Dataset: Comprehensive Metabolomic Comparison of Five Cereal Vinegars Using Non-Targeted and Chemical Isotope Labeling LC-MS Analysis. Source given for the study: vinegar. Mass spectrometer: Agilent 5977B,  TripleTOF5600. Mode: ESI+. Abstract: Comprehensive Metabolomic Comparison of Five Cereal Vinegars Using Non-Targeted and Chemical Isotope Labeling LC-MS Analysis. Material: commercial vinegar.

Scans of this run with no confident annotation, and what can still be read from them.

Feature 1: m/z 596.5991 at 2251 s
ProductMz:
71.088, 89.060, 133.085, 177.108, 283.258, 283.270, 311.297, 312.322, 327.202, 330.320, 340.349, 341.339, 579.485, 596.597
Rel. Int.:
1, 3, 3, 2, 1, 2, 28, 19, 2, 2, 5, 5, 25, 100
Composition C38H78NO3+; not identified further. This scan alone may not settle the call.

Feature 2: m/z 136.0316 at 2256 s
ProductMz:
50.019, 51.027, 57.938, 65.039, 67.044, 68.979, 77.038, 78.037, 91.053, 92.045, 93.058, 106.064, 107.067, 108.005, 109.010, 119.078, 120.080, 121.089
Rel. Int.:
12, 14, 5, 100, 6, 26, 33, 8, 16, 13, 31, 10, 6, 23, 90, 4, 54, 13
Unknown.

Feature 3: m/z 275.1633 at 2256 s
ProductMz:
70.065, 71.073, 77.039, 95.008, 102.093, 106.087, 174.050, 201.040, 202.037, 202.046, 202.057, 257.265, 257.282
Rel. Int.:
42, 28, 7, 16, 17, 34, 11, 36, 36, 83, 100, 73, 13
Fragments with one fitting formula: 77.039 C6H5+, 70.065 C4H8N+. Commonly read as 70.065 (proline immonium), though other structures fit.

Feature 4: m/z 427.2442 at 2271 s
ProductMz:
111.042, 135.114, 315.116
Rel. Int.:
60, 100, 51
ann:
C4H8NaO2+, -, -
Best ion formula, uncertain: C24H36NaO5+.

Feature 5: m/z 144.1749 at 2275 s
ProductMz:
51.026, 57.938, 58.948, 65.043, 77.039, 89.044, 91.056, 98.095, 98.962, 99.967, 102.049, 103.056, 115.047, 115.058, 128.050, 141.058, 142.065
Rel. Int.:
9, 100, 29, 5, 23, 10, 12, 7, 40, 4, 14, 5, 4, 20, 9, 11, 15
Not annotated.

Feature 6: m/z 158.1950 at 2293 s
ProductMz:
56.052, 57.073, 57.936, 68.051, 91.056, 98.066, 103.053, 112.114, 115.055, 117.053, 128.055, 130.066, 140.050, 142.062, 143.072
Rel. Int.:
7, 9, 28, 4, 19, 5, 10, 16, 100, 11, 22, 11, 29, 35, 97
No annotation.

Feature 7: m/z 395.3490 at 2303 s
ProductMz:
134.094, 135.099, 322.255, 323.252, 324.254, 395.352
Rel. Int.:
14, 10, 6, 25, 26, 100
Best ion formula, uncertain: C28H44N+. The selected precursor is its M+1 isotope peak.

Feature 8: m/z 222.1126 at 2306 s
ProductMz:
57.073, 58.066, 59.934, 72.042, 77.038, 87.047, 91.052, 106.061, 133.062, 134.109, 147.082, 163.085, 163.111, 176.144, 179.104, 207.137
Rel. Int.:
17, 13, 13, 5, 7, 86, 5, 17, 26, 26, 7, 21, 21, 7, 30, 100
Best ion formula, uncertain: C12H16NO3+. The call may need more than this one scan. Some main peaks are unassigned, so the spectrum may be mixed.

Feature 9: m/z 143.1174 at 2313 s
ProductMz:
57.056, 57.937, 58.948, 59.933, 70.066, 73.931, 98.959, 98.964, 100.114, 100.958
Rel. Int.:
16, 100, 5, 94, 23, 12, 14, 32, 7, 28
Best ion formula, uncertain: C7H15N2O+. Some main peaks are unassigned, so the spectrum may be mixed.

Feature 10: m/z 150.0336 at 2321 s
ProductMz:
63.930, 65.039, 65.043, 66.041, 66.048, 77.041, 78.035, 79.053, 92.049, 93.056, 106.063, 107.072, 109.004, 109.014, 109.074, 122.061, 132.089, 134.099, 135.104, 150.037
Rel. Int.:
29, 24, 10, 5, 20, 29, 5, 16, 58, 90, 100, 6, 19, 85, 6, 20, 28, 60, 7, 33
No confident match or formula.

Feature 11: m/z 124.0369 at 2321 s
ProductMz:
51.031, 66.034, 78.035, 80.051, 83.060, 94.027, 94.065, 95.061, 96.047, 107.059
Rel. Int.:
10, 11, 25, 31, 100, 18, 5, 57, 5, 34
Neutral losses: CH2O to 94.027.

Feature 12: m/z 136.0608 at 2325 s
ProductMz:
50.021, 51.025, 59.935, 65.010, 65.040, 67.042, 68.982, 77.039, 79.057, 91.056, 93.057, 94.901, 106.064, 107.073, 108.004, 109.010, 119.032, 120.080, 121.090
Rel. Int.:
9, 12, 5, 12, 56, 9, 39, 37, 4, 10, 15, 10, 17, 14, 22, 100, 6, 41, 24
Composition C5H6N5+; not identified further.

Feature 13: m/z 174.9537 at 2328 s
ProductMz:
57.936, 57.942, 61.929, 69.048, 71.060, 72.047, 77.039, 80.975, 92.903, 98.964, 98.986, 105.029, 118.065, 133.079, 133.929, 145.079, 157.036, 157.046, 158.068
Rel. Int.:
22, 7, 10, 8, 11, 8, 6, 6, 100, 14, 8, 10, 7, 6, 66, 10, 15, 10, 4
No confident match or formula.

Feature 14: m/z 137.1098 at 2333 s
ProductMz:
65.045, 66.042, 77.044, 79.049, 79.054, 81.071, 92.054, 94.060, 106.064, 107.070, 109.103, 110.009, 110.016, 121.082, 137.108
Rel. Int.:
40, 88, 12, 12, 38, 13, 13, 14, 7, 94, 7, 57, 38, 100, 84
No confident match or formula.

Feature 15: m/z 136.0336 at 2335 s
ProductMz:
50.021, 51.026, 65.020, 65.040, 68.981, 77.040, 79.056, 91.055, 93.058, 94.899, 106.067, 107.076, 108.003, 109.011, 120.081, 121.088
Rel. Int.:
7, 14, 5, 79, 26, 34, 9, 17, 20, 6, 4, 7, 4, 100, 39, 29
Fragments with one fitting formula: 91.055 C7H7+. Commonly read as 91.055 (benzyl or tropylium), though other structures fit.

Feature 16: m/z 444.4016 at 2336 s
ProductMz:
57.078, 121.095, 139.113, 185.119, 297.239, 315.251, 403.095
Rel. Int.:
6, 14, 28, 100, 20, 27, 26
Fragments with one fitting formula: 139.113 C9H15O+. Ranked ion formulas (unconfirmed): C26H54NO4+ 0.16.
